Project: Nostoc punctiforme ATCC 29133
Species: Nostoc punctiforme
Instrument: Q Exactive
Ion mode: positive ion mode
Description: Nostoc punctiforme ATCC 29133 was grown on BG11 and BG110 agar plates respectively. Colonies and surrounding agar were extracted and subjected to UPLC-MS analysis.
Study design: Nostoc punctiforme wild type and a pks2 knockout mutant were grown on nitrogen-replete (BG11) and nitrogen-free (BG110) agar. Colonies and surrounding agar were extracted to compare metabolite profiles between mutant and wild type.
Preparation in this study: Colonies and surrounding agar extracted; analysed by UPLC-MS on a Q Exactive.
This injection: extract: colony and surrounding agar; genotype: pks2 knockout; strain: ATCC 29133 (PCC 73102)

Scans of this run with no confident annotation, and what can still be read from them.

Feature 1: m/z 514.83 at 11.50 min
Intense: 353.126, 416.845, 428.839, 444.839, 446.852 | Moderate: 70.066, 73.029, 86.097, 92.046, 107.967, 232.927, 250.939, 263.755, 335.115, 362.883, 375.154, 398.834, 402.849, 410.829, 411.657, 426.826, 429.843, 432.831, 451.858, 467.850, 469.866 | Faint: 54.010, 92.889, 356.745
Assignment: Likely inorganic or metal-containing ion.

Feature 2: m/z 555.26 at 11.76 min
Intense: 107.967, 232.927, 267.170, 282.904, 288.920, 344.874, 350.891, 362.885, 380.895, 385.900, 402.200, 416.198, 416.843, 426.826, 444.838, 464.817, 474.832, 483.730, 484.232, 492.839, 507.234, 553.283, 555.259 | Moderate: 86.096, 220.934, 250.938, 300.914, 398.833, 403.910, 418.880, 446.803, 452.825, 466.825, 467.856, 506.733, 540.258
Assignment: By mass alone: 86.096 C5H12N+. Possible markers: 86.096 (leucine or isoleucine immonium). No formula scored well. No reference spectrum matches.

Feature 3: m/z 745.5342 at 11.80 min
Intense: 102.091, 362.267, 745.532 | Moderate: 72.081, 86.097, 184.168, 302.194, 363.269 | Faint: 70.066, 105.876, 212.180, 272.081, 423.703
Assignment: By mass alone: 102.091 C5H12NO+, 86.097 C5H12N+, 72.081 C4H10N+, 70.066 C4H8N+. No formula scored well. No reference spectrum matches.

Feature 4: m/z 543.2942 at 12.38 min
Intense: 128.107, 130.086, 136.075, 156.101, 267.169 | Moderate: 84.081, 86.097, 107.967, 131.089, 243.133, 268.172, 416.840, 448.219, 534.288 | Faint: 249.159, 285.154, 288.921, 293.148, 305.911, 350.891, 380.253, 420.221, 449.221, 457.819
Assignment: By mass alone: 86.097 C5H12N+, 84.081 C5H10N+. No formula scored well. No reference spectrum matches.

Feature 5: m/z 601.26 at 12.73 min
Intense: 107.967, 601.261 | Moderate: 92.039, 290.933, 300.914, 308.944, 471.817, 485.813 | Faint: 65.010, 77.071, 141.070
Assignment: By mass alone: 141.070 C11H9+, 77.071 C2H9N2O+. No formula scored well. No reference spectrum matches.

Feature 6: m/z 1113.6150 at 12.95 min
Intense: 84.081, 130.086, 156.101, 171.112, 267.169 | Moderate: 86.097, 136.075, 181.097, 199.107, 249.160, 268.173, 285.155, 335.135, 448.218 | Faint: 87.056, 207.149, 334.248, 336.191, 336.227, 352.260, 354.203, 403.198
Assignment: By mass alone: 86.097 C5H12N+, 84.081 C5H10N+. Possible markers: 86.097 (leucine or isoleucine immonium), 84.081 (lysine or pipecolate immonium). No formula scored well. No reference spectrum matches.

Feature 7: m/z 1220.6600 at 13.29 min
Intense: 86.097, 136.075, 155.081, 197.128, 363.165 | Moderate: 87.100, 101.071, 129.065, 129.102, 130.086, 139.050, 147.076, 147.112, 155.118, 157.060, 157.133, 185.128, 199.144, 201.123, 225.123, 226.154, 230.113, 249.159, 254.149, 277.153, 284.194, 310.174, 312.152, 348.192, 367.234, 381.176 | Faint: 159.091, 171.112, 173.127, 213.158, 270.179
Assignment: By mass alone: 147.076 C5H11N2O3+, 129.065 C5H9N2O2+, 101.071 C4H9N2O+, 86.097 C5H12N+. Possible markers: 86.097 (leucine or isoleucine immonium). No formula scored well. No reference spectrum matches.

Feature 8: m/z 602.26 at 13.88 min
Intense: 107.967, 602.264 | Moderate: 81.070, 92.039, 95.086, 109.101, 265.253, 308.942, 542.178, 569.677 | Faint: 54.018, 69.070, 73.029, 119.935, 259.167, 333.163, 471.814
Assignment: By mass alone: 109.101 C8H13+, 95.086 C7H11+, 81.070 C6H9+, 73.029 C3H5O2+, 69.070 C5H9+. No formula scored well. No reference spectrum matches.
